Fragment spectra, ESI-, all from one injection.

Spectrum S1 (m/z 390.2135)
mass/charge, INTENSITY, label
61.988, 100, 
159.045, 26, C10H7O2-
160.048, 24, 
59.014, 20, C2H3O2-
71.014, 18, C3H3O2-
275.035, 9, 
346.079, 9, 
303.030, 9, 
133.014, 8, C4H5O5-
275.094, 8, 
133.030, 7, C8H5O2-
115.004, 7, C4H3O4-
199.041, 7, C12H7O3- (loss of C6H25NO5)
331.024, 7, 
Call: Best ion formula, uncertain: C18H32NO8-. Energy setting: 27.5.

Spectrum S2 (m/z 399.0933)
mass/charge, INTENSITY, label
85.030, 100, C4H5O2-
129.020, 41, C5H5O4-
111.009, 29, C5H3O3-
223.046, 24, C7H11O8- (loss of C10H8O3)
205.035, 23, C7H9O7- (loss of C10H10O4)
57.035, 19, C3H5O-
134.037, 11, C8H6O2-•
83.014, 9, C4H3O2-
193.051, 8, C10H9O4-
61.988, 6, 
71.014, 6, C3H3O2-
55.019, 5, C3H3O-
101.025, 5, C4H5O3-
70.023, 3, 
Call: [M-H]- of C17H20O11; a weak lead is COc1cc(C=CC(=O)OC(C(=O)O)C(O)C(OC)C(O)C(=O)O)ccc1O or something close to it. Energy setting: 27.5.
Candidates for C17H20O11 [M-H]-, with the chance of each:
- COc1cc(C=CC(=O)OC(C(=O)O)C(O)C(OC)C(O)C(=O)O)ccc1O: 0.23
- other: 0.77

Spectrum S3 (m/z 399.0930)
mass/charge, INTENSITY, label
85.029, 100, C4H5O2-
129.019, 41, C5H5O4-
111.009, 31, C5H3O3-
205.035, 26, C7H9O7- (loss of C10H10O4)
57.034, 18, C3H5O-
223.046, 17, C7H11O8- (loss of C10H8O3)
134.037, 12, C8H6O2-•
83.014, 8, C4H3O2-
193.050, 8, C10H9O4-
101.025, 5, C4H5O3-
71.014, 5, C3H3O2-
55.019, 4, 
Call: [M-H]- of C17H20O11; a weak lead is COc1cc(C=CC(=O)OC(C(=O)O)C(O)C(OC)C(O)C(=O)O)ccc1O or something close to it. Energy setting: 27.5.
Candidates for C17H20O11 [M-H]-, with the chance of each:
- COc1cc(C=CC(=O)OC(C(=O)O)C(O)C(OC)C(O)C(=O)O)ccc1O: 0.23
- other: 0.77

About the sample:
Species named by the depositors: Ficus carica
Mass spectrometer: Q Exactive
Study: Reference metabolome of Ficus carica, several tissues, redundant spectra removed
